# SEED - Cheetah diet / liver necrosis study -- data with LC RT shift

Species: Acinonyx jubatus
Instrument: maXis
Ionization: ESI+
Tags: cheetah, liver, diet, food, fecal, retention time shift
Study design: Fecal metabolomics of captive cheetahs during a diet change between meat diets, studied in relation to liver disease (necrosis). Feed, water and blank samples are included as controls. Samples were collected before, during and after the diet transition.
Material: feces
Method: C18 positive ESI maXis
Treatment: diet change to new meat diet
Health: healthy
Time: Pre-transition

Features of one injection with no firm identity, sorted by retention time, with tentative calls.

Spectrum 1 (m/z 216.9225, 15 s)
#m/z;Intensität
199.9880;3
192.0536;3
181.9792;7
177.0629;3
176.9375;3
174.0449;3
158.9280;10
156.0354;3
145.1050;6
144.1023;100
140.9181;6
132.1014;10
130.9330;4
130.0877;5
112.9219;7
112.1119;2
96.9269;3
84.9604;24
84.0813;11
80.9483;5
No annotation.

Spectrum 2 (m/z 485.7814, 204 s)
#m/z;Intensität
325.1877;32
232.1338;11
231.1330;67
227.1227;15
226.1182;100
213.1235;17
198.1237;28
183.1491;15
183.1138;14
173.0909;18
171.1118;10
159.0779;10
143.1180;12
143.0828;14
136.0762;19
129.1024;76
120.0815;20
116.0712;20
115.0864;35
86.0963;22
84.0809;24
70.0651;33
Small ions: 143.1180 C7H15N2O+, 136.0762 C8H10NO+, 129.1024 C6H13N2O+, 115.0864 C5H11N2O+, 86.0963 C5H12N+, 84.0809 C5H10N+, 70.0651 C4H8N+.

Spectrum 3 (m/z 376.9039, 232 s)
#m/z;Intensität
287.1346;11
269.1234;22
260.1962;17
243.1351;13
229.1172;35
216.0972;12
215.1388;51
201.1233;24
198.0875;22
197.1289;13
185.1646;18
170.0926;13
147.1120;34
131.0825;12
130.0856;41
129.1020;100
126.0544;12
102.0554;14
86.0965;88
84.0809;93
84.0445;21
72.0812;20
Small ions: 170.0926 C7H12N3O2+, 129.1020 C6H13N2O+, 102.0554 C4H8NO2+, 86.0965 C5H12N+, 84.0809 C5H10N+, 84.0445 C4H6NO+, 72.0812 C4H10N+.

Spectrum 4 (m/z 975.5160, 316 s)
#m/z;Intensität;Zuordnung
741.8186;15;
741.3249;11;
603.2524;19;
505.2871;11;C39H37+
458.3723;32;
457.3648;100;
440.3628;21;
439.3574;93;C30H47O2+
422.3530;20;C30H46O+•
421.3453;39;C30H45O+
381.3182;19;
317.2429;11;
233.1912;10;
201.1647;10;
189.1625;10;
177.1655;13;
169.0488;21;C8H9O4+
163.0602;38;C6H11O5+
145.0499;24;C6H9O4+
141.0184;30;C6H5O4+
127.0389;12;C6H7O3+
109.0294;19;
C48H79O20+; most likely C48H78O20 as [M+H]+. No structure assigned.
